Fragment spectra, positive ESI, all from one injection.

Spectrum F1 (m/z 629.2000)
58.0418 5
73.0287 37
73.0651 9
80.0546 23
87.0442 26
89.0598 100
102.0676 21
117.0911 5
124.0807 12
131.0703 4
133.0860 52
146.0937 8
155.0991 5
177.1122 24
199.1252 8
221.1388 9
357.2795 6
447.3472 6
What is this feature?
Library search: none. Ranked ion formulas (unconfirmed): C28H38O14P+, score 0.14. Fragments with one fitting formula: 133.0860 C6H13O3+, 117.0911 C6H13O2+, 89.0598 C4H9O2+, 87.0442 C4H7O2+, 73.0651 C4H9O+, 73.0287 C3H5O2+. Possible markers: 133.0860 (polyethylene glycol unit), 89.0598 (polyethylene glycol unit). It comes off at 338 s.

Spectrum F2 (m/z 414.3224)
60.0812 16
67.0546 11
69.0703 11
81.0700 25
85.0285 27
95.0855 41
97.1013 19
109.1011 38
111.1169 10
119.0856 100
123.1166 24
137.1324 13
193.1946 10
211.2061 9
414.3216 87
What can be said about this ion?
Ion formula C23H44NO5+; adduct and structure open. Estimated probability 1.00. It comes off at 340 s.
Peak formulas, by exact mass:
60.0812 C3H10N+
67.0546 C5H7+
69.0703 C5H9+
81.0700 C6H9+
85.0285 C4H5O2+
95.0855 C7H11+
97.1013 C7H13+
109.1011 C8H13+
111.1169 C8H15+
119.0856 C9H11+
123.1166 C9H15+
137.1324 C10H17+
193.1946 C14H25+
211.2061 C14H27O+
414.3216 C23H44NO5+ (precursor)

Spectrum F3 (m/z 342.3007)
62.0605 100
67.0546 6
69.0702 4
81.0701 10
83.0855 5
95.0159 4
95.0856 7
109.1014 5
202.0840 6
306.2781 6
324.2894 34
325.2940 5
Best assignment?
C20H40NO3+; most likely C20H39NO3 as [M+H]+. No structure assigned. Likely class: Organonitrogen compounds. Estimated probability 0.95. It comes off at 340 s.
Peak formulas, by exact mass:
62.0605 C2H8NO+
67.0546 C5H7+
69.0702 C5H9+
81.0701 C6H9+
83.0855 C6H11+
95.0856 C7H11+
109.1014 C8H13+
306.2781 C20H36NO+ loss of 2 H2O
324.2894 C20H38NO2+ loss of H2O

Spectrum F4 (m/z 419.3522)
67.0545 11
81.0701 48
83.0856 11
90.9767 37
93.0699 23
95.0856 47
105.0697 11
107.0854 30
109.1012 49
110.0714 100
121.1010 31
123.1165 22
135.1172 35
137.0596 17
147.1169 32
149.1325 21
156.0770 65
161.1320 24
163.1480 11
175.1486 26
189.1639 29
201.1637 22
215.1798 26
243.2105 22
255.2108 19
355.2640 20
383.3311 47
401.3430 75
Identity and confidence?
Ion formula C27H47O3+; adduct and structure open. Estimated probability 0.96. It comes off at 344 s.
Peak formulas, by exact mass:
67.0545 C5H7+
81.0701 C6H9+
83.0856 C6H11+
93.0699 C7H9+
95.0856 C7H11+
105.0697 C8H9+
107.0854 C8H11+
109.1012 C8H13+
121.1010 C9H13+
123.1165 C9H15+
135.1172 C10H15+
137.0596 C8H9O2+
147.1169 C11H15+
149.1325 C11H17+
161.1320 C12H17+
163.1480 C12H19+
175.1486 C13H19+
189.1639 C14H21+
201.1637 C15H21+
215.1798 C16H23+
243.2105 C18H27+
383.3311 C27H43O+ loss of 2 H2O
401.3430 C27H45O2+ loss of H2O

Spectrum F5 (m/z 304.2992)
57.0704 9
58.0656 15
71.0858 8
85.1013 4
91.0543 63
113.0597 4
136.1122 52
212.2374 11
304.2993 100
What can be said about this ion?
C21H38N+; most likely C21H38N as [M]+. No structure assigned. Likely class: Benzene and substituted derivatives. Estimated probability 0.87. It comes off at 346 s.
Possible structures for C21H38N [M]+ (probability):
0.30 Benzododecinium, CCCCCCCCCCCC[N+](C)(C)Cc1ccccc1
0.05 benzyl-dodecan-2-yl-dimethylazanium, CCCCCCCCCCC(C)[N+](C)(C)Cc1ccccc1
0.65 something else
Peak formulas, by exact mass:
57.0704 C4H9+
58.0656 C3H8N+
71.0858 C5H11+
85.1013 C6H13+
91.0543 C7H7+
136.1122 C9H14N+
212.2374 C14H30N+ loss of C7H8
304.2993 C21H38N+ (precursor)

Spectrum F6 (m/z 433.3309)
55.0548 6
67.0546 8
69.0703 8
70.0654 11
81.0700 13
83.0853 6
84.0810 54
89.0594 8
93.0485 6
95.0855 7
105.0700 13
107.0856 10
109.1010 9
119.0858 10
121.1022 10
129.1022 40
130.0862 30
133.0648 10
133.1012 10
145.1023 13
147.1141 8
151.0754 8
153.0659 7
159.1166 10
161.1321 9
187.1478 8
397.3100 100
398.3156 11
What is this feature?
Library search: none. No confident formula. Losses from the precursor: 2 H2O to 397.3100. Fragments with one fitting formula: 161.1321 C12H17+, 159.1166 C12H15+, 153.0659 C7H9N2O2+, 133.1012 C10H13+, 130.0862 C6H12NO2+, 129.1022 C6H13N2O+, 119.0858 C9H11+, 109.1010 C8H13+, 107.0856 C8H11+, 105.0700 C8H9+, 95.0855 C7H11+, 89.0594 C4H9O2+, 84.0810 C5H10N+, 83.0853 C6H11+, 81.0700 C6H9+, 70.0654 C4H8N+, 69.0703 C5H9+, 67.0546 C5H7+, 55.0548 C4H7+. Possible markers: 84.0810 (lysine or pipecolate immonium). It comes off at 348 s.

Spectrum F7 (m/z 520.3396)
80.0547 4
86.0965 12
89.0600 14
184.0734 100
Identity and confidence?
Probably LPC 18:2, C26H50NO7P, as [M+H]+. Estimated probability 0.73. It comes off at 357 s.
Peak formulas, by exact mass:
86.0965 C5H12N+
184.0734 C5H15NO4P+

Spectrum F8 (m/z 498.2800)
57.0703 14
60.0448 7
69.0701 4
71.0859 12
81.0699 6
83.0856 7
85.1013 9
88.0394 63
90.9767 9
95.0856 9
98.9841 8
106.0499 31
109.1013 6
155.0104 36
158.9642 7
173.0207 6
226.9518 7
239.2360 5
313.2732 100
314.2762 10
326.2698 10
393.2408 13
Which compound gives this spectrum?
Tentatively the lipid LPS 16:0 (C22H44NO9P, [M+H]+). Estimated probability 0.60. It comes off at 363 s.
Peak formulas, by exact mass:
57.0703 C4H9+
60.0448 C2H6NO+
69.0701 C5H9+
71.0859 C5H11+
81.0699 C6H9+
83.0856 C6H11+
85.1013 C6H13+
88.0394 C3H6NO2+
95.0856 C7H11+
98.9841 H4O4P+
106.0499 C3H8NO3+
109.1013 C8H13+
155.0104 C3H8O5P+
173.0207 C3H10O6P+
239.2360 C16H31O+
313.2732 C19H37O3+
326.2698 C19H36NO3+
393.2408 C19H38O6P+

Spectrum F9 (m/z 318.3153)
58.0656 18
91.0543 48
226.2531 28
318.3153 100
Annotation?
[M]+ of C22H40N; probably Benzalkonium, CCCCCCCCCCCCC[N+](C)(C)Cc1ccccc1 or a near isomer. Likely class: Benzene and substituted derivatives. Estimated probability 0.79. It comes off at 382 s.
Possible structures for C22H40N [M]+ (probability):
0.79 Benzalkonium, CCCCCCCCCCCCC[N+](C)(C)Cc1ccccc1
0.21 something else
Peak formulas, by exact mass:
58.0656 C3H8N+
91.0543 C7H7+
226.2531 C15H32N+ loss of C7H8
318.3153 C22H40N+ (precursor)

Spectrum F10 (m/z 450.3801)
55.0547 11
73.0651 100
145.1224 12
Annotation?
[M+NH4]+ of C24H48O6; a weak lead is 1,6,11,16,21,26-hexaoxacyclotriacontane, C1CCOCCCCOCCCCOCCCCOCCCCOCCCCOC1 or something close to it. Estimated probability 0.51. It comes off at 393 s.
Possible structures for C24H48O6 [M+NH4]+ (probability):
0.40 1,6,11,16,21,26-hexaoxacyclotriacontane, C1CCOCCCCOCCCCOCCCCOCCCCOCCCCOC1
0.60 something else
Peak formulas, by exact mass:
55.0547 C4H7+
73.0651 C4H9O+
145.1224 C8H17O2+

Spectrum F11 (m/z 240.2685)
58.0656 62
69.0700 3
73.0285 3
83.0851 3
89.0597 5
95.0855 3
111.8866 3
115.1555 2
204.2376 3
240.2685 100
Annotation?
Best ion formula, uncertain: C16H34N+. This scan alone may not settle the call. Estimated probability 0.79. It comes off at 401 s.
Peak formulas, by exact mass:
58.0656 C3H8N+
69.0700 C5H9+
83.0851 C6H11+
95.0855 C7H11+
240.2685 C16H34N+ (precursor)

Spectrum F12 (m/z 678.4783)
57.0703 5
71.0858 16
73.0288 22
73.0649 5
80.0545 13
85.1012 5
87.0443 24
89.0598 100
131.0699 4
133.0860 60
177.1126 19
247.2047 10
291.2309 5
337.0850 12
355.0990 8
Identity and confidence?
[M+NH4]+ of C35H64O11; a weak lead is CC(C)CCCCCCc1ccc(OCCOCCOCCOCCOCCOCCOCCOCCOCCOCCO)cc1 or something close to it. Likely class: Phenol ethers. Estimated probability 0.52. It comes off at 404 s.
Possible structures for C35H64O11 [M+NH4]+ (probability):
0.29 CCCCCCCCCc1ccc(OCCOCCOCCOCCOCCOCCOCCOCCOCCOCCO)cc1
0.14 CCCCCCC(C)(C)c1ccc(OCCOCCOCCOCCOCCOCCOCCOCCOCCOCCO)cc1
0.06 CC(C)C(C)CC(C)(C)c1ccc(OCCOCCOCCOCCOCCOCCOCCOCCOCCOCCO)cc1
0.03 CC(C)CCCCCCc1ccc(OCCOCCOCCOCCOCCOCCOCCOCCOCCOCCO)cc1
0.48 something else
Peak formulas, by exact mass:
57.0703 C4H9+
71.0858 C5H11+
73.0288 C3H5O2+
73.0649 C4H9O+
85.1012 C6H13+
87.0443 C4H7O2+
89.0598 C4H9O2+
131.0699 C6H11O3+
133.0860 C6H13O3+
177.1126 C8H17O4+
247.2047 C17H27O+
291.2309 C19H31O2+

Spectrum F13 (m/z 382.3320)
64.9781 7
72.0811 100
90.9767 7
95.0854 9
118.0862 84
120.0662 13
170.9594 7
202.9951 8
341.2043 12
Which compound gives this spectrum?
Tentatively the lipid FA 18:1 amide of valine (C23H43NO3, [M+H]+). Estimated probability 0.53. It comes off at 404 s.
Peak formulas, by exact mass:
72.0811 C4H10N+
95.0854 C7H11+
118.0862 C5H12NO2+
120.0662 C4H10NO3+

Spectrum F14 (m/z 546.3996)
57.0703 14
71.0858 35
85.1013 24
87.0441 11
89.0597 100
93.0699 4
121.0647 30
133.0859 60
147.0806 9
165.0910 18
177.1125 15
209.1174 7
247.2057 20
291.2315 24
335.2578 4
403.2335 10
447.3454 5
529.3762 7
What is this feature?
[M+NH4]+ of C29H52O8; a weak lead is CCCCCCCCCc1ccc(OCCOCCOCCOCCOCCOCCOCCO)cc1 or something close to it. Likely class: Benzene and substituted derivatives. Estimated probability 0.52. It comes off at 405 s.
Possible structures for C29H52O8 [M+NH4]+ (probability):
0.22 CCCCCCCCCc1ccc(OCCOCCOCCOCCOCCOCCOCCO)cc1
0.18 CCCCCCC(C)(C)c1ccc(OCCOCCOCCOCCOCCOCCOCCO)cc1
0.60 something else
Peak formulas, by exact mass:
57.0703 C4H9+
71.0858 C5H11+
85.1013 C6H13+
87.0441 C4H7O2+
93.0699 C7H9+
121.0647 C8H9O+
147.0806 C10H11O+
165.0910 C10H13O2+
209.1174 C12H17O3+
247.2057 C17H27O+
291.2315 C19H31O2+
403.2335 C20H35O8+
447.3454 C28H47O4+ loss of CH9NO4
529.3762 C29H53O8+ loss of NH3

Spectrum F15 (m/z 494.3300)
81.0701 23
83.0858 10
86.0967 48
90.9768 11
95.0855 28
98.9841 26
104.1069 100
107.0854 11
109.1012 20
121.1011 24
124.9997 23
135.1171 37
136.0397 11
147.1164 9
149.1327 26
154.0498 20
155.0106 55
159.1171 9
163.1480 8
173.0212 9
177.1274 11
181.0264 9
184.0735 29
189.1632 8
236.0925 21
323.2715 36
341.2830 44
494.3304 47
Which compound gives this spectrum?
Best ion formula, uncertain: C28H48NO4S+. Estimated probability 0.78. It comes off at 406 s.
Peak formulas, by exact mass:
81.0701 C6H9+
83.0858 C6H11+
86.0967 C5H12N+
95.0855 C7H11+
104.1069 C5H14NO+
107.0854 C8H11+
109.1012 C8H13+
121.1011 C9H13+
135.1171 C10H15+
136.0397 C7H6NO2+
147.1164 C11H15+
149.1327 C11H17+
154.0498 C7H8NO3+
159.1171 C12H15+
163.1480 C12H19+
177.1274 C12H17O+
184.0735 C9H12O4+•
189.1632 C14H21+
236.0925 C12H14NO4+
341.2830 C24H37O+
494.3304 C28H48NO4S+ (precursor)

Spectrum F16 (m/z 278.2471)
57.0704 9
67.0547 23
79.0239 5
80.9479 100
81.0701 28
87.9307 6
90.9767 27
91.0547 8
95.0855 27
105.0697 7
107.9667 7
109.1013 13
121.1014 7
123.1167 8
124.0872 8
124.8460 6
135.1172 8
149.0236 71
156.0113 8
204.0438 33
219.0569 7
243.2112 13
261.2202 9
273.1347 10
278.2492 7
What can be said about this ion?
Best ion formula, uncertain: C18H32NO+. Some main peaks are unassigned, so the spectrum may be mixed. It comes off at 408 s.

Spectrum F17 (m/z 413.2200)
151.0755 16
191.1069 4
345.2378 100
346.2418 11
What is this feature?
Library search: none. Ranked ion formulas (unconfirmed): C20H34N2O5P+, score 0.08. It comes off at 410 s.

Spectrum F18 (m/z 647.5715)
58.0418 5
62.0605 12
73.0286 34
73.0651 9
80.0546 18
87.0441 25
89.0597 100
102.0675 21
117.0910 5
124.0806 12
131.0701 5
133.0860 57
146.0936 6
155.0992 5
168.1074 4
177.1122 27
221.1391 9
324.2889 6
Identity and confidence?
Ion formula C40H75N2O4+; adduct and structure open. This scan alone may not settle the call. Estimated probability 0.91. It comes off at 413 s.
Peak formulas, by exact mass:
62.0605 C2H8NO+
73.0286 C3H5O2+
73.0651 C4H9O+
87.0441 C4H7O2+
117.0910 C6H13O2+
131.0701 C6H11O3+
324.2889 C20H38NO2+

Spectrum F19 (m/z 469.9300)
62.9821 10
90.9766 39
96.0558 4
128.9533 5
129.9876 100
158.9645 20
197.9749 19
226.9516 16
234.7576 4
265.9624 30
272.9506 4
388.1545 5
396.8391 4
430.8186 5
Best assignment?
Likely inorganic or metal-containing ion. Estimated probability 0.80. It comes off at 436 s.

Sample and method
Mass spectrometer: Q Exactive
Preparation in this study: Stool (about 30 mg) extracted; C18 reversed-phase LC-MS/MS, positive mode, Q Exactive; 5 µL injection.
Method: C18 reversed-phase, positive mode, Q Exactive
Run type: pooled QC
Title: SEED - Hyperbaric
Keywords: stool
